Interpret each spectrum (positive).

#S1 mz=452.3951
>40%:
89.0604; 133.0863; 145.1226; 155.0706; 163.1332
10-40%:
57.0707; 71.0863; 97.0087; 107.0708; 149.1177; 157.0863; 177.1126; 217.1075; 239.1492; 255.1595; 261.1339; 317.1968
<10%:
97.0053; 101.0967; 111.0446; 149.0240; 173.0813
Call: Ion C24H54NO6+, likely [M+NH4]+ of C24H50O6; structure open. Confidence 0.78. The spectrum may be mixed. Observed at 3.6 min. Energy setting: 27.5.
Assigned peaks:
- 239.1492 = C10H23O6+
- 173.0813 = C8H13O4+
- 163.1332 = C8H19O3+
- 157.0863 = C8H13O3+
- 155.0706 = C8H11O3+
- 149.1177 = C7H17O3+
- 145.1226 = C8H17O2+
- 111.0446 = C6H7O2+
- 107.0708 = C4H11O3+
- 101.0967 = C6H13O+
- 71.0863 = C5H11+
- 57.0707 = C4H9+
Chance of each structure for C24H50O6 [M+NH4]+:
- 19% CCCCCCCCCCCCCCOCCOCCOCCOCCOCCO
- 9% CCCCCCCCCCOCCOCCOCCOCCOCCOCCCC
- 72% none of these

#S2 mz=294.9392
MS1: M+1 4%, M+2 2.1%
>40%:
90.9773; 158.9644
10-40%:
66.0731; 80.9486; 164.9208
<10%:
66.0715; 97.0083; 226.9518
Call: Likely inorganic or metal-containing ion. Confidence 0.80. Observed at 3.6 min. Energy setting: 27.5.

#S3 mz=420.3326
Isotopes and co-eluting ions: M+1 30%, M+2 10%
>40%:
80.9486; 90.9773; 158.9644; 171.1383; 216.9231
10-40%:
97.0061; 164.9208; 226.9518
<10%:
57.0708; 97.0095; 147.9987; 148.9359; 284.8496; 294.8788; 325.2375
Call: Best ion formula, uncertain: C22H46NO6+. Much of the strong signal is not assigned to this ion. Observed at 3.6 min. Energy setting: 27.5.

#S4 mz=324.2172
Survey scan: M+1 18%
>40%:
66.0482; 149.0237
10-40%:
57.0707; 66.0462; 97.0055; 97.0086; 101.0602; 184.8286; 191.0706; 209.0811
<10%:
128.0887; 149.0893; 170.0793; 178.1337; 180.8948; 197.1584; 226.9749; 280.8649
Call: The ion is C18H30NO4+. Likely class: Benzene and substituted derivatives. A better scan would help confirm this. Confidence 0.94. Observed at 3.6 min. Energy setting: 27.5.
Assigned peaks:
- 209.0811 = C11H13O4+
- 149.0237 = C8H5O3+
- 101.0602 = C5H9O2+
- 57.0707 = C4H9+
Chance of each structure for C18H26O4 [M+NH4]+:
- 13% 2-O-heptyl 1-O-propyl benzene-1,2-dicarboxylate, CCCCCCCOC(=O)c1ccccc1C(=O)OCCC
- 5% CCCOC(=O)c1ccccc1C(=O)OC(C(C)C)C(C)C
- 4% 4-O-heptyl 1-O-propyl benzene-1,4-dicarboxylate, CCCCCCCOC(=O)c1ccc(C(=O)OCCC)cc1
- 78% none of these

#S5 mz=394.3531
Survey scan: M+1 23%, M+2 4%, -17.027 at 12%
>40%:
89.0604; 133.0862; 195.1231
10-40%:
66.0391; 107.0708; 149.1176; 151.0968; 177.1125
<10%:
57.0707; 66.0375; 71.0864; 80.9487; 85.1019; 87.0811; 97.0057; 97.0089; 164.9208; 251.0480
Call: Ion C21H48NO5+, likely [M+NH4]+ of C21H44O5; structure open. Confidence 0.88. Observed at 3.6 min. Energy setting: 27.5.
Assigned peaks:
- 195.1231 = C8H19O5+
- 151.0968 = C6H15O4+
- 149.1176 = C7H17O3+
- 107.0708 = C4H11O3+
- 85.1019 = C6H13+
- 71.0864 = C5H11+
Chance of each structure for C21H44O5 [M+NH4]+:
- 23% 2-[2-[2-(2-tridecoxyethoxy)ethoxy]ethoxy]ethanol, CCCCCCCCCCCCCOCCOCCOCCOCCO
- 4% CCCCCCCCCCCC(C)OCCOCCOCCOCCO (in silico)
- 73% none of these

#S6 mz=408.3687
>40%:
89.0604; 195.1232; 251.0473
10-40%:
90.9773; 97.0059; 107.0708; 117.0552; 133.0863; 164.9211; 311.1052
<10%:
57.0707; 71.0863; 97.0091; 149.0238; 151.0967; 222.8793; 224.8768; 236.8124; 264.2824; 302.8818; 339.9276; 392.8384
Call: Best ion formula, uncertain: C22H50NO5+. Confidence 0.64. The spectrum may be mixed. Observed at 3.6 min. Energy setting: 27.5.
Assigned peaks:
- 195.1232 = C8H19O5+
- 151.0967 = C6H15O4+
- 117.0552 = C5H9O3+
- 107.0708 = C4H11O3+
- 71.0863 = C5H11+
- 57.0707 = C4H9+
Chance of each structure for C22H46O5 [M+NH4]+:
- 39% 2-[2-[2-(2-tetradecoxyethoxy)ethoxy]ethoxy]ethanol, CCCCCCCCCCCCCCOCCOCCOCCOCCO
- 3% CCCCCCCCCCCCC(C)OCCOCCOCCOCCO (in silico)
- 58% none of these

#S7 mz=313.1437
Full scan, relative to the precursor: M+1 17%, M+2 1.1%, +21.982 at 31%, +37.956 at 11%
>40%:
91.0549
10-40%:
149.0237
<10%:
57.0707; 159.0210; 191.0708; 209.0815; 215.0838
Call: [M+H]+ of C19H20O4; probably Benzyl butyl phthalate, CCCCOC(=O)c1ccccc1C(=O)OCc1ccccc1 or a near isomer. Likely class: Benzene and substituted derivatives. Confidence 0.83. Observed at 3.6 min. Energy setting: 27.5.
Assigned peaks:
- 209.0815 = C11H13O4+
- 149.0237 = C8H5O3+
- 91.0549 = C7H7+
Chance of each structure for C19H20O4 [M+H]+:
- 83% Benzyl butyl phthalate, CCCCOC(=O)c1ccccc1C(=O)OCc1ccccc1
- 17% none of these

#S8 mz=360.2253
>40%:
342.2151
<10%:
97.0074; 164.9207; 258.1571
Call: The ion is C22H31O4+. What was isolated is the M+1 isotope of that ion. Observed at 3.6 min. Energy setting: 27.5.

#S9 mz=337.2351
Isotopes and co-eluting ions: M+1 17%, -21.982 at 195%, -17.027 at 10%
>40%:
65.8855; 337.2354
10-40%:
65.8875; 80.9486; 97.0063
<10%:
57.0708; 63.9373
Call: The ion is C18H34NaO4+. Another ion of the same compound would help confirm this. Observed at 3.7 min. Energy setting: 27.5.

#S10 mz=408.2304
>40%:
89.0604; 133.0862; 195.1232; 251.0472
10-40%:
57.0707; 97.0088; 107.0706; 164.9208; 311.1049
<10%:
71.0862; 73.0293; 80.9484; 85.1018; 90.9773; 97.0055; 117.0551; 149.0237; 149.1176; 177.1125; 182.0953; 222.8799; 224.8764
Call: Low-mass fragments fit 149.1176 C7H17O3+, 133.0862 C6H13O3+, 117.0551 C5H9O3+, 107.0706 C4H11O3+, 89.0604 C4H9O2+, 85.1018 C6H13+. Possible markers: 133.0862 (polyethylene glycol unit), 89.0604 (polyethylene glycol unit). The spectrum may be mixed. Observed at 3.7 min. Energy setting: 27.5.

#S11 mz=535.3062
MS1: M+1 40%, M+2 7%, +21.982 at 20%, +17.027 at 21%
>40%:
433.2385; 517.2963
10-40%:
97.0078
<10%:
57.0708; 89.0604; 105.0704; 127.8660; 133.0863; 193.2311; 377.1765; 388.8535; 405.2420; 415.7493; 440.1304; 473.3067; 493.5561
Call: Candidate ion formulas, none certain: C33H43O6+ (score 0.92, explains 53%). Assuming C33H43O6+: fragments: 517.2963 C33H41O5+, 473.3067 C32H41O3+, 433.2385 C28H33O4+, 377.1765 C24H25O4+, 57.0708 C4H9+. Precursor loses H2O to 517.2963. Observed at 3.7 min. Energy setting: 27.5.

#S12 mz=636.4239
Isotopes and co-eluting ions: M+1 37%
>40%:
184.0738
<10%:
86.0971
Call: Ion C32H63NO9P+, likely [M+H]+ of C32H62NO9P; structure open. Confidence 0.85. Observed at 3.5 min. Energy setting: 27.5.
Assigned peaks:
- 184.0738 = C5H15NO4P+

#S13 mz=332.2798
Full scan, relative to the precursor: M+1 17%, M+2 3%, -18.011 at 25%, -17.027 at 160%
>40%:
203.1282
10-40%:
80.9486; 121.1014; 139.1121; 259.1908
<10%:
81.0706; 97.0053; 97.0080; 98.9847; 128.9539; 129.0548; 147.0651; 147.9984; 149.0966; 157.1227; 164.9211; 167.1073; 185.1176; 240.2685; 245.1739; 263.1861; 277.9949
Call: Tentatively Dibutyl sebacate, CCCCOC(=O)CCCCCCCCC(=O)OCCCC (C18H34O4, [M+NH4]+). Confidence 0.62. Observed at 3.7 min. Energy setting: 27.5.
Assigned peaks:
- 259.1908 = C14H27O4+ (loss of C4H11N)
- 240.2685 = C16H34N+ (loss of C2H4O4)
- 203.1282 = C10H19O4+
- 167.1073 = C10H15O2+
- 157.1227 = C9H17O2+
- 149.0966 = C10H13O+
- 139.1121 = C9H15O+
- 129.0548 = C6H9O3+
- 121.1014 = C9H13+
Chance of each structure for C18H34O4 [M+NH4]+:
- 62% Dibutyl sebacate, CCCCOC(=O)CCCCCCCCC(=O)OCCCC
- 4% 10-octoxy-10-oxodecanoic acid, CCCCCCCCOC(=O)CCCCCCCCC(=O)O
- 4% 1-O-butyl 10-O-(2-methylpropyl) decanedioate, CCCCOC(=O)CCCCCCCCC(=O)OCC(C)C
- 3% bis(2-methylpropyl) decanedioate, CC(C)COC(=O)CCCCCCCCC(=O)OCC(C)C
- 3% ditert-butyl decanedioate, CC(C)(C)OC(=O)CCCCCCCCC(=O)OC(C)(C)C
- 24% none of these

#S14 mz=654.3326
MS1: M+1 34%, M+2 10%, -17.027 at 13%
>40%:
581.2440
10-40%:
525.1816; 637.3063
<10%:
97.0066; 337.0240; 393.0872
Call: Best ion formula, uncertain: C33H54NO8P2+. Confidence 0.58. Observed at 3.6 min. Energy setting: 27.5.
Assigned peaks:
- 637.3063 = C33H51O8P2+ (loss of NH3)
- 581.2440 = C29H43O8P2+ (loss of C4H11N)
- 525.1816 = C25H35O8P2+
- 393.0872 = C15H23O8P2+
Chance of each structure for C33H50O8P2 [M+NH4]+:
- 33% CC(C)(C)c1ccc(OP2(=O)OCC3(CO2)COP(=O)(Oc2ccc(C(C)(C)C)cc2C(C)(C)C)OC3)c(C(C)(C)C)c1
- 67% none of these

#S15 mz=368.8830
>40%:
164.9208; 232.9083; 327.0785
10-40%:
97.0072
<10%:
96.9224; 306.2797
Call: Likely inorganic or metal-containing ion. Confidence 0.80. The spectrum may be mixed. Observed at 3.8 min. Energy setting: 27.5.

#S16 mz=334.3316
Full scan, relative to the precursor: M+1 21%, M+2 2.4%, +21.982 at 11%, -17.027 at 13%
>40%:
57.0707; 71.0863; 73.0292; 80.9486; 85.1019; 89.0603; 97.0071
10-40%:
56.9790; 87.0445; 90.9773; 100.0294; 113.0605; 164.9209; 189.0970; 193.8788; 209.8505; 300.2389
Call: Best ion formula, uncertain: C19H44NO3+. Observed at 3.6 min. Energy setting: 27.5.

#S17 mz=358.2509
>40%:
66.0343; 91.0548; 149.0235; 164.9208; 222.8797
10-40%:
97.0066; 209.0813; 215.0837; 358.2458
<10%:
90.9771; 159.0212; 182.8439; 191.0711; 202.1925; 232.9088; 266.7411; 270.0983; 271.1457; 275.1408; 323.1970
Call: Low-mass fragments fit 91.0548 C7H7+, 66.0343 C4H4N+. Possible markers: 91.0548 (benzyl or tropylium). The spectrum may be mixed. Observed at 3.7 min. Energy setting: 27.5.

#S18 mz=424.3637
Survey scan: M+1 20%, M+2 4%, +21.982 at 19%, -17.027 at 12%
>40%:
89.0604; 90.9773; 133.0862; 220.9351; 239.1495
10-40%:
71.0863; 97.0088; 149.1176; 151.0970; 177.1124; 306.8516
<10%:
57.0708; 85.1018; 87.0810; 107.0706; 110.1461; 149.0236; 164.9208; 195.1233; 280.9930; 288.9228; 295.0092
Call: Tentatively Laureth-5, CCCCCCCCCCCCOCCOCCOCCOCCOCCO or a related isomer (C22H46O6, [M+NH4]+). Confidence 0.59. Observed at 3.6 min. Energy setting: 27.5.
Assigned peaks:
- 239.1495 = C10H23O6+
- 195.1233 = C8H19O5+
- 151.0970 = C6H15O4+
- 149.1176 = C7H17O3+
- 107.0706 = C4H11O3+
- 87.0810 = C5H11O+
- 85.1018 = C6H13+
- 71.0863 = C5H11+
- 57.0708 = C4H9+
Chance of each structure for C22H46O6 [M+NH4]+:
- 59% Laureth-5, CCCCCCCCCCCCOCCOCCOCCOCCOCCO
- 11% CCCCCCCCCCC(C)OCCOCCOCCOCCOCCO
- 30% none of these

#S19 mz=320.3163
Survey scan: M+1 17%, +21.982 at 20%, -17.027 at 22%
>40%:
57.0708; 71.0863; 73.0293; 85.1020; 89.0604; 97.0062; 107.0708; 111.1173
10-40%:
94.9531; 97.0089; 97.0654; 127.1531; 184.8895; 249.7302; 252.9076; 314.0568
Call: Tentatively 2-(2-tetradecoxyethoxy)ethanol, CCCCCCCCCCCCCCOCCOCCO or a related isomer (C18H38O3, [M+NH4]+). Confidence 0.52. Observed at 3.7 min. Energy setting: 27.5.
Assigned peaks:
- 111.1173 = C8H15+
- 107.0708 = C4H11O3+
- 97.0654 = C6H9O+
- 85.1020 = C6H13+
- 73.0293 = C3H5O2+
- 71.0863 = C5H11+
- 57.0708 = C4H9+
Chance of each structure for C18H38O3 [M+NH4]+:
- 52% 2-(2-tetradecoxyethoxy)ethanol, CCCCCCCCCCCCCCOCCOCCO
- 48% none of these

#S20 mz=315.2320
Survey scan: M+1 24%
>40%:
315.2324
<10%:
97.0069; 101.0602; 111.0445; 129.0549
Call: The ion is C21H31O2+. A better scan would help confirm this. Observed at 3.5 min. Energy setting: 27.5.

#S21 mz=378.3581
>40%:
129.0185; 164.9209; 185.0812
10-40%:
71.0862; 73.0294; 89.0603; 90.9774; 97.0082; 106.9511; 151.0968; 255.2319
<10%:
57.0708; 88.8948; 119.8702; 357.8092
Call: Best ion formula, uncertain: C21H48NO4+. The spectrum may be mixed. Observed at 3.8 min. Energy setting: 27.5.

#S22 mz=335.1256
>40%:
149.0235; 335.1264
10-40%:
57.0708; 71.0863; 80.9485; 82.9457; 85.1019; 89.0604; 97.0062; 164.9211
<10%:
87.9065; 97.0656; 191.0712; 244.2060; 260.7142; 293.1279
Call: [M+Na]+ of C19H20O4; probably Benzyl butyl phthalate, CCCCOC(=O)c1ccccc1C(=O)OCc1ccccc1 or a near isomer. Another ion of the same compound would help confirm this. Confidence 0.77. The spectrum may be mixed. Observed at 3.7 min. Energy setting: 27.5.
Assigned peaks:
- 335.1264 = precursor
- 191.0712 = C11H11O3+
- 149.0235 = C8H5O3+
- 97.0656 = C6H9O+
- 85.1019 = C6H13+
- 71.0863 = C5H11+
- 57.0708 = C4H9+

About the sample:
Source: Homo sapiens
MS platform: Thermo Q Exactive Orbitrap
Extract: ACN phase
Treatment: adipogenic differentiation cocktail
Method: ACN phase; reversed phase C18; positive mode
Strain: TERT-hWA
Time: day 6
Material: Adipocyte spheroids
Dataset: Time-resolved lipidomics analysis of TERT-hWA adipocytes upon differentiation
